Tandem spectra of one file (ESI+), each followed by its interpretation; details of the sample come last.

Scan(title="F1", precursor_mz=313.1419, charge="1+", mz_values=[91.0545, 149.0229, 193.1332, 286.8779], intensity_values=[100, 46, 5, 4], ion=["C7H7+", "C8H5O3+", "", ""])
ID: [M+H]+ of C19H20O4; probably Benzyl butyl phthalate, CCCCOC(=O)c1ccccc1C(=O)OCc1ccccc1 or a near isomer. (p = 0.86). Observed at 19.9 min. Collision energy 35.
Candidates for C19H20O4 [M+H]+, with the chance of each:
  Benzyl butyl phthalate, CCCCOC(=O)c1ccccc1C(=O)OCc1ccccc1, p=0.86
  other, p=0.14

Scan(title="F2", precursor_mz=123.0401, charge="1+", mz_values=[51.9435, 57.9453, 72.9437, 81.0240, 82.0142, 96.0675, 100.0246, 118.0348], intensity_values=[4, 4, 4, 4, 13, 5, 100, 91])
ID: Reads as magnesium adduct ion (MgC4H7N2O+). (p = 0.89). Observed at 20.1 min. Collision energy 35.

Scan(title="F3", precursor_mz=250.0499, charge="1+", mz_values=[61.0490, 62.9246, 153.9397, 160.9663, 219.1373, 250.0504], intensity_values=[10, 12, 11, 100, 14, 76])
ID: Likely inorganic or metal-containing ion. (p = 0.65). Observed at 20.2 min. Collision energy 35.

Scan(title="F4", precursor_mz=89.1075, charge="1+", mz_values=[72.0812], intensity_values=[100], ion=["C4H10N+"])
ID: [M+H]+ of C4H12N2, probably Putrescine, NCCCCN. (p = 0.90). Observed at 20.1 min. Collision energy 35.
Candidates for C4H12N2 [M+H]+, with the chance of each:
  Putrescine, NCCCCN, p=0.90
  other, p=0.10

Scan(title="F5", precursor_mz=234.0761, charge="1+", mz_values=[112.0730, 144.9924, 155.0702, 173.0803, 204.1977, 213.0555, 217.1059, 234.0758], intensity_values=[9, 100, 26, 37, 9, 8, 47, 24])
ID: The ion is C7H17NNaO4S+. Another ion of the same compound would help confirm this. Observed at 19.8 min. Collision energy 35.

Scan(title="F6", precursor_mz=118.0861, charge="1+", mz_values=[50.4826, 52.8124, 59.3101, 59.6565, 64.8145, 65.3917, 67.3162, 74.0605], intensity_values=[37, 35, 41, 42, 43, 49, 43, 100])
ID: The ion is C5H12NO2+. This scan alone may not settle the call. Some main peaks are unassigned, so the spectrum may be mixed. Observed at 19.7 min. Collision energy 35.

Scan(title="F7", precursor_mz=132.1016, charge="1+", mz_values=[86.0968, 99.8686], intensity_values=[100, 33], ion=["C5H12N+", ""])
ID: Ion C6H14NO2+, likely [M+H]+ of C6H13NO2; structure open. This scan alone may not settle the call. (p = 0.93) The spectrum may be mixed. Observed at 20.0 min. Collision energy 35.
Candidates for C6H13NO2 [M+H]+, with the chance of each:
  Leucine, CC(C)CC(N)C(=O)O, p=0.45
  Isoleucine, CCC(C)C(N)C(=O)O, p=0.06
  other, p=0.49

Scan(title="F8", precursor_mz=104.0706, charge="1+", mz_values=[57.0342, 58.0658, 69.0341, 86.0603, 87.0446, 104.0707], intensity_values=[12, 11, 5, 100, 16, 72], ion=["C3H5O+", "C3H8N+", "C4H5O+", "C4H8NO+", "C4H7O2+", "C4H10NO2+ (precursor)"])
ID: [M+H]+ of C4H9NO2; a weak lead is 3-aminoisobutanoic acid, CC(CN)C(=O)O or something close to it. (p = 0.57). Observed at 20.1 min. Collision energy 35.
Candidates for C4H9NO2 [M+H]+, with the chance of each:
  3-aminoisobutanoic acid, CC(CN)C(=O)O, p=0.28
  other, p=0.72

Scan(title="F9", precursor_mz=212.0941, charge="1+", mz_values=[58.0659, 72.0813, 90.0916, 123.0109, 168.0683, 212.0944], intensity_values=[1, 2, 7, 6, 3, 100], ion=["C3H8N+", "C4H10N+", "C4H12NO+", "C3H7O3S+", "C5H14NO3S+", "C7H18NO4S+ (precursor)"])
ID: The ion is C7H18NO4S+. Class: Organic sulfonic acids and derivatives. (p = 1.00). Observed at 19.9 min. Collision energy 35.
Candidates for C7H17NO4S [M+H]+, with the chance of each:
  C[N+](C)(CCO)CCCS(=O)(=O)[O-], p=0.30
  other, p=0.70

Scan(title="F10", precursor_mz=419.3134, charge="1+", mz_values=[57.0705, 71.0860, 81.9166, 85.1014, 142.8941, 149.0229, 176.8757, 398.0039], intensity_values=[13, 55, 4, 26, 4, 100, 14, 5], ion=["C4H9+", "C5H11+", "", "C6H13+", "", "C8H5O3+", "", ""])
ID: Ion C26H43O4+, likely [M+H]+ of C26H42O4; structure open. (p = 0.97). Observed at 19.8 min. Collision energy 35.
Candidates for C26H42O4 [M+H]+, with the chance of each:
  Diisononyl phthalate, CC(C)CCCCCCOC(=O)c1ccccc1C(=O)OCCCCCCC(C)C, p=0.30
  Bis(3,5,5-trimethylhexyl) phthalate, CC(CCOC(=O)c1ccccc1C(=O)OCCC(C)CC(C)(C)C)CC(C)(C)C, p=0.05
  bis(2,4-dimethylheptyl) benzene-1,2-dicarboxylate, CCCC(C)CC(C)COC(=O)c1ccccc1C(=O)OCC(C)CC(C)CCC, p=0.03
  other, p=0.62

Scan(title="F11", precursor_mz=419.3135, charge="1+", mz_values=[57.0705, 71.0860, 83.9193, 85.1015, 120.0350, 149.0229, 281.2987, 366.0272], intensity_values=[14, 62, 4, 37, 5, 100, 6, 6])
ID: Formula candidates: C26H43O4+ (score 0.89, explains 75%). Assuming C26H43O4+: peaks explained: 149.0229 C8H5O3+, 85.1015 C6H13+, 71.0860 C5H11+, 57.0705 C4H9+. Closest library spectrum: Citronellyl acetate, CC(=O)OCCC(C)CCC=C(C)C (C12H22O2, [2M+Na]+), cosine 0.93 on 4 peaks; too weak to name it. Observed at 20.2 min. Collision energy 35.

Scan(title="F12", precursor_mz=114.0912, charge="1+", mz_values=[51.9521, 59.2088, 70.0658, 71.8284, 78.4668, 84.2386, 88.0765, 91.2841], intensity_values=[11, 13, 100, 14, 13, 14, 48, 14], ion=["", "", "C4H8N+", "", "", "", "C4H10NO+", ""])
ID: The ion is C6H12NO+. (p = 0.92). Observed at 19.9 min. Collision energy 35.
Candidates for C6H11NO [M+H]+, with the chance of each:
  2,4,5-trimethyl-2,5-dihydro-1,3-oxazole, CC1=NC(C)OC1C, p=0.14
  other, p=0.86

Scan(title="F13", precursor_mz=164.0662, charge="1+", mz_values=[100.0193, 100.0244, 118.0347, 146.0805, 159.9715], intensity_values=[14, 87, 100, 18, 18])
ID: Reads as magnesium adduct ion (MgC6H10N3O+). This scan alone may not settle the call. (p = 0.88). Observed at 20.1 min. Collision energy 35.

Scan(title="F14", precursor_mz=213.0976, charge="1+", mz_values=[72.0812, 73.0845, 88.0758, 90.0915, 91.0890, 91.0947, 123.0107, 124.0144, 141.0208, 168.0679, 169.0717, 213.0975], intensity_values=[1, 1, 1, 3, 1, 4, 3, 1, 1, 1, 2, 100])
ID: The ion is C7H18NO4S+. The selected precursor is its M+1 isotope peak. (p = 0.98). Observed at 19.9 min. Collision energy 35.

Scan(title="F15", precursor_mz=194.0838, charge="1+", mz_values=[71.0734, 72.0813, 123.0108, 135.0435, 141.0211, 147.0800, 194.0841], intensity_values=[4, 46, 29, 5, 5, 7, 100], ion=["", "C4H10N+", "C3H7O3S+", "", "", "", "C7H16NO3S+ (precursor)"])
ID: Ion formula probably C7H16NO3S+. (p = 0.77). Observed at 20.0 min. Collision energy 35.

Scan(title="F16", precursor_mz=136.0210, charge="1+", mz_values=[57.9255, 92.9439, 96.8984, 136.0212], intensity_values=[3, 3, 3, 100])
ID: Ion formula probably C7H6NS+. This scan alone may not settle the call. Observed at 19.7 min. Collision energy 35.

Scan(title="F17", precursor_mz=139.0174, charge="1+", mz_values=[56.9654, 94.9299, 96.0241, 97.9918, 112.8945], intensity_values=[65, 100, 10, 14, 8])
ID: Likely inorganic or metal-containing ion. (p = 0.80) The spectrum may be mixed. Observed at 19.8 min. Collision energy 35.

Scan(title="F18", precursor_mz=146.1646, charge="1+", mz_values=[72.0812, 100.0763, 112.1124, 129.1385, 146.1648], intensity_values=[100, 8, 35, 32, 38], ion=["C4H10N+", "", "", "C7H17N2+", "C7H20N3+ (precursor)"])
ID: [M+H]+ of C7H19N3; probably spermidine, NCCCCNCCCN or a near isomer. Class: Organonitrogen compounds. (p = 0.70). Observed at 19.8 min. Collision energy 35.
Candidates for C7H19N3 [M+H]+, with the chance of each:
  spermidine, NCCCCNCCCN, p=0.39
  other, p=0.61

Scan(title="F19", precursor_mz=104.0706, charge="1+", mz_values=[57.0340, 58.0657, 86.0604, 87.0444, 104.0708], intensity_values=[12, 24, 100, 21, 88], ion=["C3H5O+", "C3H8N+", "C4H8NO+", "C4H7O2+", "C4H10NO2+ (precursor)"])
ID: [M+H]+ of C4H9NO2; best candidate, uncertain: 3-aminoisobutanoic acid, CC(CN)C(=O)O. (p = 0.62). Observed at 19.7 min. Collision energy 35.
Candidates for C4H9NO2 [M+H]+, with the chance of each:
  3-aminoisobutanoic acid, CC(CN)C(=O)O, p=0.62
  other, p=0.38

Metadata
Organism: Mus musculus
Instrument: Thermo Q Exactive Orbitrap
Sample: material: fetal brain; health: normal pregnancy (euglycemic); genotype: wild type dam; time: embryonic day 18; treatment: 13C-glucose infusion of dam for 3 hours
Project: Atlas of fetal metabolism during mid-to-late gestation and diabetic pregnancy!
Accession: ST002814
